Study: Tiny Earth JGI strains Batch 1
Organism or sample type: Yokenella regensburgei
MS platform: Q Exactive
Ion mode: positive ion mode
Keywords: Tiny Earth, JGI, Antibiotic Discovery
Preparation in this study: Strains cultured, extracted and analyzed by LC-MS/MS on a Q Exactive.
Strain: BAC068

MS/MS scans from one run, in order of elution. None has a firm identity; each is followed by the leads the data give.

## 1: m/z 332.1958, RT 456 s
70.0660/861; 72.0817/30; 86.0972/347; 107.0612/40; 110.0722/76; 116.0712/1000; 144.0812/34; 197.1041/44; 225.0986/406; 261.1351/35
Small ions: 116.0712 C5H10NO2+, 110.0722 C5H8N3+, 86.0972 C5H12N+. Often a marker: 86.0972 (leucine or isoleucine immonium); isomers are possible.

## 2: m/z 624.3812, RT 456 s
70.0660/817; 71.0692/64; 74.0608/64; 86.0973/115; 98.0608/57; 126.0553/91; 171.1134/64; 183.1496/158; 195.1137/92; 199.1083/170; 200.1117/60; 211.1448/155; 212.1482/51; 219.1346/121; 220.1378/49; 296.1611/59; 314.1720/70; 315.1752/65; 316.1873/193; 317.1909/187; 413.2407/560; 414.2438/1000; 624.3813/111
Small ions: 171.1134 C8H15N2O2+, 126.0553 C6H8NO2+, 98.0608 C5H8NO+, 86.0973 C5H12N+, 74.0608 C3H8NO+.

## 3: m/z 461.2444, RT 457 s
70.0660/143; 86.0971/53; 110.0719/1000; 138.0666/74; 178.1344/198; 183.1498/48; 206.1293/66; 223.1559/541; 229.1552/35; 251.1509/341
Best ion formula, uncertain: C20H37N4O6S+. The call may need more than this one scan.
Peak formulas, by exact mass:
- 223.1559 C11H19N4O+
- 206.1293 C11H16N3O+
- 183.1498 C10H19N2O+
- 178.1344 C10H16N3+
- 138.0666 C6H8N3O+
- 110.0719 C5H8N3+
- 86.0971 C5H12N+
- 70.0660 C4H8N+

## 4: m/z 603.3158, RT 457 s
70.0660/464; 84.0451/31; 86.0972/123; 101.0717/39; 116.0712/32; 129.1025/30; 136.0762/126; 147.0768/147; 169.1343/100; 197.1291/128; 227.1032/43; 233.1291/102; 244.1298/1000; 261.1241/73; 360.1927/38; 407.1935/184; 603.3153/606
Tentatively CC(C)C(N)C(=O)N1CCCC1C(=O)NC(Cc1ccc(O)cc1)C(=O)N1CCCC1C(=O)NC(CCC(N)=O)C(=O)O or a related isomer (C29H42N6O8, [M+H]+).
Peak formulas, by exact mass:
- 603.3153 C29H43N6O8+ (precursor)
- 407.1935 C19H27N4O6+
- 261.1241 C14H17N2O3+
- 244.1298 C10H18N3O4+
- 233.1291 C13H17N2O2+
- 227.1032 C10H15N2O4+
- 197.1291 C10H17N2O2+
- 169.1343 C9H17N2O+
- 147.0768 C5H11N2O3+
- 136.0762 C8H10NO+
- 86.0972 C5H12N+
- 70.0660 C4H8N+
Structure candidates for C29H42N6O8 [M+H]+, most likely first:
- CC(C)C(N)C(=O)N1CCCC1C(=O)NC(Cc1ccc(O)cc1)C(=O)N1CCCC1C(=O)NC(CCC(N)=O)C(=O)O (0.45)
- none of these (0.55)

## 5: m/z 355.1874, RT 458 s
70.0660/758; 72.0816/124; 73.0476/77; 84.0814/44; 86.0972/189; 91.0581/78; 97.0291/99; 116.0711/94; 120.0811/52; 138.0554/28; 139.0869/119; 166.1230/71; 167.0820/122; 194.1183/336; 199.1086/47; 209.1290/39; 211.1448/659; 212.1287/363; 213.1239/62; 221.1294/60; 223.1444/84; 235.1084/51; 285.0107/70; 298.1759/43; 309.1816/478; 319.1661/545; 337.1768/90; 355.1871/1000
Likely formula C17H26N2O6 ([M+H]+, ion C17H27N2O6+).
Peak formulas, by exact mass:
- 355.1871 C17H27N2O6+ (precursor)
- 337.1768 C17H25N2O5+
- 319.1661 C17H23N2O4+
- 309.1816 C16H25N2O4+
- 235.1084 C12H15N2O3+
- 223.1444 C12H19N2O2+
- 221.1294 C12H17N2O2+
- 213.1239 C10H17N2O3+
- 212.1287 C11H18NO3+
- 211.1448 C11H19N2O2+
- 209.1290 C11H17N2O2+
- 199.1086 C9H15N2O3+
- 194.1183 C11H16NO2+
- 167.0820 C8H11N2O2+
- 166.1230 C10H16NO+
- 139.0869 C7H11N2O+
- 120.0811 C8H10N+
- 116.0711 C5H10NO2+
- 97.0291 C5H5O2+
- 86.0972 C5H12N+
- 84.0814 C5H10N+
- 72.0816 C4H10N+
- 70.0660 C4H8N+
Structure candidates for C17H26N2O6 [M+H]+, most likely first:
- CC(C)CC1C(=O)N2CCCC2C2(O)OC(C(=O)O)(C(C)C)C(=O)N12 (0.48)
- none of these (0.52)

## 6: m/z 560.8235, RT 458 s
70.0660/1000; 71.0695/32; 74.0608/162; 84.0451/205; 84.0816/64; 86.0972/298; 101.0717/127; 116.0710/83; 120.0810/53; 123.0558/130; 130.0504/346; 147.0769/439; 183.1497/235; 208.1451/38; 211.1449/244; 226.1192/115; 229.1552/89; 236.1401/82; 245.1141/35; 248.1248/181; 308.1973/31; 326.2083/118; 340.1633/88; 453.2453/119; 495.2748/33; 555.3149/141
Small ions: 147.0769 C5H11N2O3+, 130.0504 C5H8NO3+, 123.0558 C6H7N2O+, 120.0810 C8H10N+, 116.0710 C5H10NO2+, 101.0717 C4H9N2O+, 86.0972 C5H12N+, 84.0451 C4H6NO+, 74.0608 C3H8NO+. Often a marker: 86.0972 (leucine or isoleucine immonium), 84.0451 (glutamate or glutamine fragment); isomers are possible.

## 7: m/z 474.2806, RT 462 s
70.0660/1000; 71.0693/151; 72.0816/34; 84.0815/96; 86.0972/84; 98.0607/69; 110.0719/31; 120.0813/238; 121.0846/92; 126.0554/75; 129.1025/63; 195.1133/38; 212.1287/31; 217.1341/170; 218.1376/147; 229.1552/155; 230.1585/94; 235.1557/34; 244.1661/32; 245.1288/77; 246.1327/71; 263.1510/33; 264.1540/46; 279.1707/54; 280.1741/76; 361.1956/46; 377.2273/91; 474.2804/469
Likely formula C25H36N4O5 ([M+H]+, ion C25H37N4O5+). Likely class: Polypeptides. What was isolated is the M+1 isotope of that ion.

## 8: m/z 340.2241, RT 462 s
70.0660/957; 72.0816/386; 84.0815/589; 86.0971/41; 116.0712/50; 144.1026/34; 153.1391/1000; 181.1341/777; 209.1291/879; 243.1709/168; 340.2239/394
Likely formula C17H29N3O4 ([M+H]+, ion C17H30N3O4+).
Peak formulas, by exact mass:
- 340.2239 C17H30N3O4+ (precursor)
- 243.1709 C12H23N2O3+
- 209.1291 C11H17N2O2+
- 181.1341 C10H17N2O+
- 153.1391 C9H17N2+
- 116.0712 C5H10NO2+
- 86.0971 C5H12N+
- 84.0815 C5H10N+
- 72.0816 C4H10N+
- 70.0660 C4H8N+

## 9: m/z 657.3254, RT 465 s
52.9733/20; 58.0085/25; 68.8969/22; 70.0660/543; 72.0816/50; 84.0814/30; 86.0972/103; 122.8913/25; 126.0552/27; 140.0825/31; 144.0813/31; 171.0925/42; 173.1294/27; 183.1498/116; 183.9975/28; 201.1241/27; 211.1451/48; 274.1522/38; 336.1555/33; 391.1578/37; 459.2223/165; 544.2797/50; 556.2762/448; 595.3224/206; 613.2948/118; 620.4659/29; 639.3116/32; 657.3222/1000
Best ion formula, uncertain: C30H46N6NaO9+. This scan alone may not settle the call.
Peak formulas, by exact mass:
- 657.3222 C30H46N6NaO9+ (precursor)
- 595.3224 C29H44N6NaO6+
- 556.2762 C26H39N5NaO7+
- 544.2797 C27H38N5O7+
- 274.1522 C10H20N5O4+
- 211.1451 C11H19N2O2+
- 201.1241 C9H17N2O3+
- 183.9975 C3H3N3NaO5+
- 183.1498 C10H19N2O+
- 173.1294 C8H17N2O2+
- 171.0925 C11H11N2+
- 144.0813 C10H10N+
- 140.0825 C6H10N3O+
- 126.0552 C6H8NO2+
- 86.0972 C5H12N+
- 84.0814 C5H10N+
- 72.0816 C4H10N+
- 70.0660 C4H8N+

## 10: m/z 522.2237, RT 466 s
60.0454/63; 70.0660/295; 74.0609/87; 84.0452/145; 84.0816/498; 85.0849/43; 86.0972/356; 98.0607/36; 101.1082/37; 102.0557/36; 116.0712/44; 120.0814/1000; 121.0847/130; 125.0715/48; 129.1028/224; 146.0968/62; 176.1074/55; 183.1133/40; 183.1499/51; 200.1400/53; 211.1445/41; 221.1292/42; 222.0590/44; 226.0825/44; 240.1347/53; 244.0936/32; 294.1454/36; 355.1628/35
Small ions: 146.0968 C10H12N+, 129.1028 C6H13N2O+, 120.0814 C8H10N+, 86.0972 C5H12N+, 84.0816 C5H10N+, 84.0452 C4H6NO+. Often a marker: 120.0814 (phenylalanine immonium), 86.0972 (leucine or isoleucine immonium), 84.0816 (lysine or pipecolate immonium); isomers are possible.

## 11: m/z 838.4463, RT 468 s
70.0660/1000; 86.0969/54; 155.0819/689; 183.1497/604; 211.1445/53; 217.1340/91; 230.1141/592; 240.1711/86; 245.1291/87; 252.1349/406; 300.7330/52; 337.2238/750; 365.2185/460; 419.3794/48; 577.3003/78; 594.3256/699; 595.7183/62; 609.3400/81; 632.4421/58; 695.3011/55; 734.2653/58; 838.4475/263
Tentatively CCC(C)C(NC(=O)C1CCCN1C(=O)CNC(=O)C1CCCN1C(=O)C(Cc1ccccc1)NC(=O)C1CCCN1)C(=O)N1CCCC1C(=O)NC(CC(N)=O)C(=O)O or a related isomer (C41H59N9O10, [M+H]+).
Peak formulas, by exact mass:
- 838.4475 C41H60N9O10+ (precursor)
- 594.3256 C27H44N7O8+
- 577.3003 C27H41N6O8+
- 365.2185 C17H33O8+
- 252.1349 C12H18N3O3+
- 245.1291 C14H17N2O2+
- 240.1711 C12H22N3O2+
- 230.1141 C9H16N3O4+
- 217.1340 C13H17N2O+
- 211.1445 C11H19N2O2+
- 183.1497 C10H19N2O+
- 155.0819 C7H11N2O2+
- 86.0969 C5H12N+
- 70.0660 C4H8N+
Structure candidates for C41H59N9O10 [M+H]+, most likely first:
- CCC(C)C(NC(=O)C1CCCN1C(=O)CNC(=O)C1CCCN1C(=O)C(Cc1ccccc1)NC(=O)C1CCCN1)C(=O)N1CCCC1C(=O)NC(CC(N)=O)C(=O)O (0.42)
- CC(C)CC(NC(=O)C1CCCN1C(=O)CNC(=O)C1CCCN1C(=O)C(Cc1ccccc1)NC(=O)C1CCCN1)C(=O)N1CCCC1C(=O)NC(CC(N)=O)C(=O)O (in silico) (0.03)
- none of these (0.55)

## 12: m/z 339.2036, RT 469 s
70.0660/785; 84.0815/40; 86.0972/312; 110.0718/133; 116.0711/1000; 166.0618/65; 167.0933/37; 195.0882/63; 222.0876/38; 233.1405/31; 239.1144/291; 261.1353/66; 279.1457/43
Small ions: 116.0711 C5H10NO2+, 110.0718 C5H8N3+, 86.0972 C5H12N+. Often a marker: 86.0972 (leucine or isoleucine immonium); isomers are possible.

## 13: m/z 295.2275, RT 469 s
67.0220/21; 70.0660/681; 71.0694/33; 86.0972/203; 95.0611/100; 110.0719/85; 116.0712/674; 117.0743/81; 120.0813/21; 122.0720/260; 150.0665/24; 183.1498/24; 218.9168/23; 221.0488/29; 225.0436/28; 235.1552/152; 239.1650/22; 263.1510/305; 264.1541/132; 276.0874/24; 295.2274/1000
Small ions: 95.0611 C5H7N2+, 86.0972 C5H12N+. Often a marker: 86.0972 (leucine or isoleucine immonium); isomers are possible.

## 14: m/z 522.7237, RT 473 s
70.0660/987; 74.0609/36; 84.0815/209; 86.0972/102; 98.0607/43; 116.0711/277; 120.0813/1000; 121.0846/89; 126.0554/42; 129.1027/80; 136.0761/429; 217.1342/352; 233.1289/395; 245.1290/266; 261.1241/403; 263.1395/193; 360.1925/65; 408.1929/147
Small ions: 136.0761 C8H10NO+, 129.1027 C6H13N2O+, 120.0813 C8H10N+, 116.0711 C5H10NO2+, 86.0972 C5H12N+, 84.0815 C5H10N+. Often a marker: 136.0761 (tyrosine immonium), 120.0813 (phenylalanine immonium), 84.0815 (lysine or pipecolate immonium); isomers are possible.

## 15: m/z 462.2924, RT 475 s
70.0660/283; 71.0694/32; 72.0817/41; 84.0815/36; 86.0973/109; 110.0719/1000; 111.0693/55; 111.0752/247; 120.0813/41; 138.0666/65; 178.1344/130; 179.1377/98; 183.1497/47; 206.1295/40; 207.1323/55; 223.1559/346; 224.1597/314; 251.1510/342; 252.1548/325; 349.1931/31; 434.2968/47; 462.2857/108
Small ions: 138.0666 C6H8N3O+, 110.0719 C5H8N3+. Often a marker: 110.0719 (histidine immonium); isomers are possible.

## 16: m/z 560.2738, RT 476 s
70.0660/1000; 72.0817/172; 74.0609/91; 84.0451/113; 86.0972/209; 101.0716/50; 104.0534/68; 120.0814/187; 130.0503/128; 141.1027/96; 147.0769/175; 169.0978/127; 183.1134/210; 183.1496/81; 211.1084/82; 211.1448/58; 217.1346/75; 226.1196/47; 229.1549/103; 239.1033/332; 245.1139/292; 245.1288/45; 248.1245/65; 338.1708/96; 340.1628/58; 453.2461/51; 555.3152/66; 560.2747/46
Best ion formula, uncertain: C27H38N5O8+.
Peak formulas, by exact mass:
- 560.2747 C27H38N5O8+ (precursor)
- 340.1628 C14H22N5O5+
- 248.1245 C9H18N3O5+
- 245.1288 C14H17N2O2+
- 245.1139 C10H17N2O5+
- 239.1033 C11H15N2O4+
- 229.1549 C11H21N2O3+
- 226.1196 C10H16N3O3+
- 217.1346 C13H17N2O+
- 211.1448 C11H19N2O2+
- 211.1084 C10H15N2O3+
- 183.1496 C10H19N2O+
- 183.1134 C9H15N2O2+
- 169.0978 C8H13N2O2+
- 147.0769 C5H11N2O3+
- 141.1027 C7H13N2O+
- 130.0503 C5H8NO3+
- 120.0814 C8H10N+
- 101.0716 C4H9N2O+
- 86.0972 C5H12N+
- 84.0451 C4H6NO+
- 74.0609 C3H8NO+
- 72.0817 C4H10N+
- 70.0660 C4H8N+

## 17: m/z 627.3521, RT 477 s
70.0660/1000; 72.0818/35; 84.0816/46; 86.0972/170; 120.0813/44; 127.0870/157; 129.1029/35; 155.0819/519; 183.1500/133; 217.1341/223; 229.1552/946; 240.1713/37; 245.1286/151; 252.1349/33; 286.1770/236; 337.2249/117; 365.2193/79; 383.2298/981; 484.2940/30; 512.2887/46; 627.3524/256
[M+H]+ of C32H46N6O7; probably Isoleucine, L-prolyl-phenylalanyl-prolylglycyl-prolyl-, CCC(C)C(NC(=O)C1CCCN1C(=O)CNC(=O)C1CCCN1C(=O)C(Cc1ccccc1)NC(=O)C1CCCN1)C(=O)O or a near isomer.
Peak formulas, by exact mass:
- 627.3524 C32H47N6O7+ (precursor)
- 512.2887 C27H38N5O5+
- 383.2298 C18H31N4O5+
- 365.2193 C18H29N4O4+
- 337.2249 C17H29N4O3+
- 286.1770 C13H24N3O4+
- 245.1286 C14H17N2O2+
- 229.1552 C11H21N2O3+
- 217.1341 C13H17N2O+
- 183.1500 C10H19N2O+
- 155.0819 C7H11N2O2+
- 127.0870 C6H11N2O+
- 120.0813 C8H10N+
- 86.0972 C5H12N+
- 84.0816 C5H10N+
- 70.0660 C4H8N+
Structure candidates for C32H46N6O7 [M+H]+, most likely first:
- Isoleucine, L-prolyl-phenylalanyl-prolylglycyl-prolyl-, CCC(C)C(NC(=O)C1CCCN1C(=O)CNC(=O)C1CCCN1C(=O)C(Cc1ccccc1)NC(=O)C1CCCN1)C(=O)O (0.74)
- none of these (0.26)

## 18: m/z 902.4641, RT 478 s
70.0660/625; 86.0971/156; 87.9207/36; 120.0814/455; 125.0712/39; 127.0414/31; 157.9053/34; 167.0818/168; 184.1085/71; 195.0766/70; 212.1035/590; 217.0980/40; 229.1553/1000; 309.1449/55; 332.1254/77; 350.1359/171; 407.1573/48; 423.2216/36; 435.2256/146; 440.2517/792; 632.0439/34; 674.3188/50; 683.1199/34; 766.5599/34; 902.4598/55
Tentatively CCC(C)C(NC(=O)C1CCCN1C(=O)C(CC(N)=O)NC(=O)C1CCCN1C(=O)C(NC(=O)C(CC(=O)O)NC(=O)C(CO)NC(=O)C(N)Cc1ccccc1)C(C)CC)C(=O)O or a related isomer (C42H63N9O13, [M+H]+).
Peak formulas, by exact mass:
- 902.4598 C42H64N9O13+ (precursor)
- 350.1359 C16H20N3O6+
- 332.1254 C16H18N3O5+
- 309.1449 C15H21N2O5+
- 229.1553 C11H21N2O3+
- 212.1035 C9H14N3O3+
- 195.0766 C9H11N2O3+
- 184.1085 C8H14N3O2+
- 167.0818 C8H11N2O2+
- 120.0814 C8H10N+
- 86.0971 C5H12N+
- 70.0660 C4H8N+
Structure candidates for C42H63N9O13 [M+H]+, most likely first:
- CCC(C)C(NC(=O)C1CCCN1C(=O)C(CC(N)=O)NC(=O)C1CCCN1C(=O)C(NC(=O)C(CC(=O)O)NC(=O)C(CO)NC(=O)C(N)Cc1ccccc1)C(C)CC)C(=O)O (0.28)
- CCC(C)C(NC(=O)C(CC(=O)O)NC(=O)C(CO)NC(=O)C(N)Cc1ccccc1)C(=O)N1CCCC1C(=O)NC(CC(N)=O)C(=O)N1CCCC1C(=O)NC(CC(C)C)C(=O)O (in silico) (0.03)
- none of these (0.69)

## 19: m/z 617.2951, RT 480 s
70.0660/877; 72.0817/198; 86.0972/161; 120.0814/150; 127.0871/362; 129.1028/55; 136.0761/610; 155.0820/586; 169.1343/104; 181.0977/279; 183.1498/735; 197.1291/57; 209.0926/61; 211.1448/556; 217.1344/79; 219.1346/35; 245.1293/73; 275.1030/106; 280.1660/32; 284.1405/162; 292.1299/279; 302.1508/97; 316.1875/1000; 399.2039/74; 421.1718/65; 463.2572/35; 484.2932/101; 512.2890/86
Best ion formula, uncertain: C29H41N6O9+.
Peak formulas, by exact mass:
- 512.2890 C27H38N5O5+
- 484.2932 C26H38N5O4+
- 316.1875 C14H26N3O5+
- 302.1508 C16H20N3O3+
- 292.1299 C14H18N3O4+
- 284.1405 C16H18N3O2+
- 275.1030 C14H15N2O4+
- 245.1293 C14H17N2O2+
- 217.1344 C13H17N2O+
- 211.1448 C11H19N2O2+
- 209.0926 C10H13N2O3+
- 197.1291 C10H17N2O2+
- 183.1498 C10H19N2O+
- 181.0977 C9H13N2O2+
- 169.1343 C9H17N2O+
- 155.0820 C7H11N2O2+
- 136.0761 C8H10NO+
- 129.1028 C6H13N2O+
- 127.0871 C6H11N2O+
- 120.0814 C8H10N+
- 86.0972 C5H12N+
- 72.0817 C4H10N+
- 70.0660 C4H8N+
